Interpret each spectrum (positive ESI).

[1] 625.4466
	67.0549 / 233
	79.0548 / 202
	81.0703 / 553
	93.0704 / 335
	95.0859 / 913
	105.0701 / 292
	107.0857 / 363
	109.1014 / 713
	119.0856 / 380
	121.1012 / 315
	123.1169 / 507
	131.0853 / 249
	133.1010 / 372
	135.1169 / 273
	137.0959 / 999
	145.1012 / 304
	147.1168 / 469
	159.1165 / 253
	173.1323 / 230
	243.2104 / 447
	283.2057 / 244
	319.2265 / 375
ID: Fragments with one fitting formula: 137.0959 C9H13O+, 109.1014 C8H13+, 95.0859 C7H11+. RT = 385 s

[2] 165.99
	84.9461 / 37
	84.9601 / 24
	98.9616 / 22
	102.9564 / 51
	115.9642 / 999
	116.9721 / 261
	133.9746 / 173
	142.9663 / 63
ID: Reads as inorganic or metal-containing ion. RT = 385 s

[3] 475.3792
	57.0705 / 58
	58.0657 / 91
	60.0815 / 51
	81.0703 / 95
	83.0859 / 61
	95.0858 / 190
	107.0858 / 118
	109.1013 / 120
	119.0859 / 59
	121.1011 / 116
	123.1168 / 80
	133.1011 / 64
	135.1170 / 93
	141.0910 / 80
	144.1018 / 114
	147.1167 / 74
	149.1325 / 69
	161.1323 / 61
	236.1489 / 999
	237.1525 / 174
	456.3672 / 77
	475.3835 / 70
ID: Fragments with one fitting formula: 109.1013 C8H13+, 107.0858 C8H11+, 95.0858 C7H11+. RT = 385 s

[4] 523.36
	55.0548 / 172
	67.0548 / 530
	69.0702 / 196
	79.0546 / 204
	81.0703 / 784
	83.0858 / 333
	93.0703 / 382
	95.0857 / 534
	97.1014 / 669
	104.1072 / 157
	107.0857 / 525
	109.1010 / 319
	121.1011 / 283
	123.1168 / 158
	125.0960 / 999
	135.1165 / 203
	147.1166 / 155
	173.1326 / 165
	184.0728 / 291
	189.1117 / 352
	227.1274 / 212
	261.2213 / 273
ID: Fragments with one fitting formula: 125.0960 C8H13O+, 97.1014 C7H13+, 81.0703 C6H9+. RT = 385 s

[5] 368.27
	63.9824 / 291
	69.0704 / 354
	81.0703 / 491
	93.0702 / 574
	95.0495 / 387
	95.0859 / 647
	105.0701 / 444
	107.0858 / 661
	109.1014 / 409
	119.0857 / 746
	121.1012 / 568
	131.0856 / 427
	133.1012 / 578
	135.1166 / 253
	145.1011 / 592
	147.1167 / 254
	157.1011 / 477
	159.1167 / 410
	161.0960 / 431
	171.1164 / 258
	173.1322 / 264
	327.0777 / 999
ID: Fragments with one fitting formula: 119.0857 C9H11+, 107.0858 C8H11+, 95.0859 C7H11+. RT = 385 s

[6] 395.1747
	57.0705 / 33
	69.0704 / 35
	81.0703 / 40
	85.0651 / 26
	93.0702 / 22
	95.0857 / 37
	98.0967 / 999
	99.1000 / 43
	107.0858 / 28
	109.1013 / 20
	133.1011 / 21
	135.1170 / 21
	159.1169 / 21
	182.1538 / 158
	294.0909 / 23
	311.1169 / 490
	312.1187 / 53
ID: Fragments with one fitting formula: 98.0967 C6H12N+. RT = 386 s

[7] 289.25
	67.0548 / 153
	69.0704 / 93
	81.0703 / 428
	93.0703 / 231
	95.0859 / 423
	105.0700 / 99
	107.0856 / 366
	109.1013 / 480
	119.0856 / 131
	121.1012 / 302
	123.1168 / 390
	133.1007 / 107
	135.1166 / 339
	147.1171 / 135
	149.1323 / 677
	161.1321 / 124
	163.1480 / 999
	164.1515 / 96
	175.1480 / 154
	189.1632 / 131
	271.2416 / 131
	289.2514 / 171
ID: Fragments with one fitting formula: 109.1013 C8H13+, 95.0859 C7H11+, 81.0703 C6H9+. RT = 386 s

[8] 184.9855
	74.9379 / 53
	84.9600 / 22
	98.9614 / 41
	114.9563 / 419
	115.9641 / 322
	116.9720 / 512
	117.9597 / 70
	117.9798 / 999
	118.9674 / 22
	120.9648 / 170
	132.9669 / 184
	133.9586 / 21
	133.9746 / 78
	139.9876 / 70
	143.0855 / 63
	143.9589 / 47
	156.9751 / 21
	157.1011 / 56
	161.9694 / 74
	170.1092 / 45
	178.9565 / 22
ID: Reads as inorganic or metal-containing ion. RT = 386 s

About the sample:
Organism: Euphorbiaceae
Instrument: Q-Exactive Plus
Preparation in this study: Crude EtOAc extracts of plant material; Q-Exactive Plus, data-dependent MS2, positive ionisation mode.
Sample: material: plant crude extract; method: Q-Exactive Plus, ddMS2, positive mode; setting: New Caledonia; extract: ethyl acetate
Title: New Caledonian Euphorbiaceae part1
